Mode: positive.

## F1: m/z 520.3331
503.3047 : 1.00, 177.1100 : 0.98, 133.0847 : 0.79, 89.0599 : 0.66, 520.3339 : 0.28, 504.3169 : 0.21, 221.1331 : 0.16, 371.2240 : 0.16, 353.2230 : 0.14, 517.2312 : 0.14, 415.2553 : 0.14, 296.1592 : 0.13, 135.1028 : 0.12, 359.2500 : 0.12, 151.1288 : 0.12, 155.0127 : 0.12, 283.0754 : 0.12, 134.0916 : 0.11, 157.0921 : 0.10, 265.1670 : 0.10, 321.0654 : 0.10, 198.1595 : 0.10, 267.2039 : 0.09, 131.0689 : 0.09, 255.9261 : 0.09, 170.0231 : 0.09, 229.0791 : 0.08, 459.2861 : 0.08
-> Assigned ions: 503.3047 C22H47O12+, 371.2240 C16H35O9+, 133.0847 C6H13O3+, 89.0599 C4H9O2+. Likely undecaethylene glycol, OCCOCCOCCOCCOCCOCCOCCOCCOCCOCCOCCO (C22H46O12, [M+NH4]+). Class: Organooxygen compounds. Confidence 0.85. It comes off at 49 s.
Chance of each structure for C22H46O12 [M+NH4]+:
- undecaethylene glycol, OCCOCCOCCOCCOCCOCCOCCOCCOCCOCCOCCO (85%)
- not listed (15%)

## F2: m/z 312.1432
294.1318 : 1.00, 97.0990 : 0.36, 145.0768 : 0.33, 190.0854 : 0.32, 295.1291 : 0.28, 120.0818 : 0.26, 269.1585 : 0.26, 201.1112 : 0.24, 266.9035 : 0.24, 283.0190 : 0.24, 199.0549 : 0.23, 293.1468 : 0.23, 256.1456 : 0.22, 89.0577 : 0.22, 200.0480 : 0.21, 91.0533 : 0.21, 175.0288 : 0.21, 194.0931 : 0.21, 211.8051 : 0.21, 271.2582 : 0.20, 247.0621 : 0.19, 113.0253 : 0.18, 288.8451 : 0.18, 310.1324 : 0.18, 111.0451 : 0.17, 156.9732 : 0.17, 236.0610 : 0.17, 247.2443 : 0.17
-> Best ion formula, uncertain: C15H22NO6+. Much of the strong signal is not assigned to this ion. It comes off at 67 s.

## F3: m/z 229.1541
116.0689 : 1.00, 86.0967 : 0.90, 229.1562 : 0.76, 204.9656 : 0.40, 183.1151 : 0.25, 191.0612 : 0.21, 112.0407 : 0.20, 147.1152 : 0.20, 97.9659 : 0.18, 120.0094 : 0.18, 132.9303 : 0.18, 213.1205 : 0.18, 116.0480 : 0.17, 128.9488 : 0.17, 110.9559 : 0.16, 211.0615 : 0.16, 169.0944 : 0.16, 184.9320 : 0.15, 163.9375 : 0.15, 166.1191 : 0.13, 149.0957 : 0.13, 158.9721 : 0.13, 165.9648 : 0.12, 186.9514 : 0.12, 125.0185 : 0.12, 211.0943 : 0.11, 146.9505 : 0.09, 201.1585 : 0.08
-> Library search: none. No confident formula. By mass alone: 149.0957 C10H13O+, 147.1152 C11H15+, 86.0967 C5H12N+. Often a marker: 86.0967 (leucine or isoleucine immonium); isomers are possible. It comes off at 86 s.

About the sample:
Source: Homo sapiens
Instrument: maXis
Study design: Fecal samples from American Gut Project participants, a subset chosen for high or low plant consumption.
Preparation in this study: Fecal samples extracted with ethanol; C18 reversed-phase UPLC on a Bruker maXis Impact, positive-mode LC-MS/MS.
This injection: method: C18 RP-UPLC, Bruker maXis Impact, positive mode; extract: ethanol; material: feces
Project: AGP high/low plant consumption subset
